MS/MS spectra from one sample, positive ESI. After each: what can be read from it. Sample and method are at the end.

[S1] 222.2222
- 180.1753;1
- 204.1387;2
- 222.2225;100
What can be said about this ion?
Tentative composition C15H28N+. It comes off at 0.1 min.

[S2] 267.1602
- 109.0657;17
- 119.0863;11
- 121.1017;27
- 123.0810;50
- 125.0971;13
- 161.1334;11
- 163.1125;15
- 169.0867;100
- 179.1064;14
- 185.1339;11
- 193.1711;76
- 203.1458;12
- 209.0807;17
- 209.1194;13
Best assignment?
Likely formula C15H22O4 ([M+H]+, ion C15H23O4+). (p = 0.85). It comes off at 0.2 min.
Fragment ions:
- m/z 109.0657 C7H9O+ (loss of C8H14O3)
- m/z 119.0863 C9H11+ (loss of C6H12O4)
- m/z 121.1017 C9H13+ (loss of C6H10O4)
- m/z 123.0810 C8H11O+ (loss of C7H12O3)
- m/z 125.0971 C8H13O+ (loss of C7H10O3)
- m/z 161.1334 C12H17+ (loss of C3H6O4)
- m/z 163.1125 C11H15O+ (loss of C4H8O3)
- m/z 169.0867 C9H13O3+ (loss of C6H10O)
- m/z 185.1339 C14H17+ (loss of CH6O4)

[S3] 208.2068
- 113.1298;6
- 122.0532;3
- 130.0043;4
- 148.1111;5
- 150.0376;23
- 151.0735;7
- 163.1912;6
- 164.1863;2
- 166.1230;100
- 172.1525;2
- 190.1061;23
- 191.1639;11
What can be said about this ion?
Tentative composition C14H26N+. A better scan would help confirm this. Some main peaks are unassigned, so the spectrum may be mixed. It comes off at 0.2 min.

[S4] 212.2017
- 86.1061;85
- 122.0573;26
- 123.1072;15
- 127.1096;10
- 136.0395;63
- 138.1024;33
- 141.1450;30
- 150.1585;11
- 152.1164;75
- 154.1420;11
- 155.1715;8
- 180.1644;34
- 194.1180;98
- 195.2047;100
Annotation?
Tentative composition C13H26NO+. A better scan would help confirm this. Some main peaks are unassigned, so the spectrum may be mixed. It comes off at 0.2 min.

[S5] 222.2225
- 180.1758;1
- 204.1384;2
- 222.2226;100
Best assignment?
Tentative composition C15H28N+. It comes off at 0.2 min.

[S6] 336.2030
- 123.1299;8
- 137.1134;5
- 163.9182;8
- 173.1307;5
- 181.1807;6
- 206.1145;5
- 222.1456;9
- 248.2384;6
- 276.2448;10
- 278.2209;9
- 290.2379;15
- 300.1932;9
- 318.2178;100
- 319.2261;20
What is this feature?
Tentative composition C15H30NO7+. The call may need more than this one scan. Some main peaks are unassigned, so the spectrum may be mixed. It comes off at 0.3 min.

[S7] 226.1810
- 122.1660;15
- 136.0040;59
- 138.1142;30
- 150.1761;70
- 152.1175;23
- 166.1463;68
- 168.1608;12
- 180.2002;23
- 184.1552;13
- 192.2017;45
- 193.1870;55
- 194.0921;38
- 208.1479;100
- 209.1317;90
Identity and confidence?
The ion is C13H24NO2+. A better scan would help confirm this. Some main peaks are unassigned, so the spectrum may be mixed. It comes off at 0.3 min.

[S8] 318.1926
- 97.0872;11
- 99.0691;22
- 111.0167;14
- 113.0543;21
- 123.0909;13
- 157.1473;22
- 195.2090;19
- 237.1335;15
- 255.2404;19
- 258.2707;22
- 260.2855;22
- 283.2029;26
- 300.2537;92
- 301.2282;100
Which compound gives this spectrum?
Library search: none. No formula scored well. It comes off at 0.4 min.

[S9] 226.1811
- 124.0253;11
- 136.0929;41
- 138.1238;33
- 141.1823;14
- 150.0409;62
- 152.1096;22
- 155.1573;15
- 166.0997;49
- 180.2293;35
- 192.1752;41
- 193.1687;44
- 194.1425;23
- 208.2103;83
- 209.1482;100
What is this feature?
The ion is C13H24NO2+. A better scan would help confirm this. Some main peaks are unassigned, so the spectrum may be mixed. It comes off at 0.5 min.

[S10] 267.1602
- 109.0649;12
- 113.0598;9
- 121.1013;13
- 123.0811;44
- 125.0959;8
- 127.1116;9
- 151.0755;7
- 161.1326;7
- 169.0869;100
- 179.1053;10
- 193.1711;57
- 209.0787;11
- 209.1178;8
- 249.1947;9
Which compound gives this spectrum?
Likely formula C15H22O4 ([M+H]+, ion C15H23O4+). (p = 0.85). It comes off at 0.5 min.
Fragment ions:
- m/z 109.0649 C7H9O+ (loss of C8H14O3)
- m/z 113.0598 C6H9O2+ (loss of C9H14O2)
- m/z 121.1013 C9H13+ (loss of C6H10O4)
- m/z 123.0811 C8H11O+ (loss of C7H12O3)
- m/z 125.0959 C8H13O+ (loss of C7H10O3)
- m/z 127.1116 C8H15O+ (loss of C7H8O3)
- m/z 151.0755 C9H11O2+ (loss of C6H12O2)
- m/z 161.1326 C12H17+ (loss of C3H6O4)
- m/z 169.0869 C9H13O3+ (loss of C6H10O)
- m/z 209.1178 C12H17O3+ (loss of C3H6O)

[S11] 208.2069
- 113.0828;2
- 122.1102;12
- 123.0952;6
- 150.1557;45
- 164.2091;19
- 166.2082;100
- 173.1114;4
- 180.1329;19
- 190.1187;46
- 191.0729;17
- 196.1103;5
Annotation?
Tentative composition C14H26N+. A better scan would help confirm this. Some main peaks are unassigned, so the spectrum may be mixed. It comes off at 0.5 min.

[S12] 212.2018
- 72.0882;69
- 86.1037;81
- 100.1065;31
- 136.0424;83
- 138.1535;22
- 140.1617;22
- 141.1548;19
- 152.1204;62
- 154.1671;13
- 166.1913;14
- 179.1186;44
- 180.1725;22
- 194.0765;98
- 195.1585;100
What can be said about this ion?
Tentative composition C13H26NO+. A better scan would help confirm this. Some main peaks are unassigned, so the spectrum may be mixed. It comes off at 0.6 min.

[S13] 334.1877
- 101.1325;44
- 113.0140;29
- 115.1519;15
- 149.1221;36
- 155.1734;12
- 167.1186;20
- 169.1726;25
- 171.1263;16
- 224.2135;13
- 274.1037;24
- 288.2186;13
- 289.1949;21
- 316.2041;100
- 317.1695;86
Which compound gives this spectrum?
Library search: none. No formula scored well. Fragments with one fitting formula: 167.1186 C9H15N2O+, 101.1325 C7H17+. It comes off at 0.6 min.

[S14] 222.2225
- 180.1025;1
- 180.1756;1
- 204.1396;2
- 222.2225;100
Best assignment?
Tentative composition C15H28N+. A better scan would help confirm this. It comes off at 0.6 min.

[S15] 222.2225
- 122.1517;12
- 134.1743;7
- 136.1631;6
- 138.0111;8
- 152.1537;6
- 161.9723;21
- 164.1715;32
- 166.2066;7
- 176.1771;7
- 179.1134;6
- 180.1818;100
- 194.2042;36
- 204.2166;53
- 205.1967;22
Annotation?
Tentative composition C15H28N+. Some main peaks are unassigned, so the spectrum may be mixed. It comes off at 0.6 min.

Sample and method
Sample origin: Homo sapiens
Mass spectrometer: LTQ Orbitrap Velos
Study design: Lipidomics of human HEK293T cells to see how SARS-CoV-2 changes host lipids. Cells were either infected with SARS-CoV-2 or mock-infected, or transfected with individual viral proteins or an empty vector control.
Time: 24 h
Strain: HEK293T-ACE2
Treatment: SARS-CoV-2 infection (USA-WA1/2020)
Material: cells
Data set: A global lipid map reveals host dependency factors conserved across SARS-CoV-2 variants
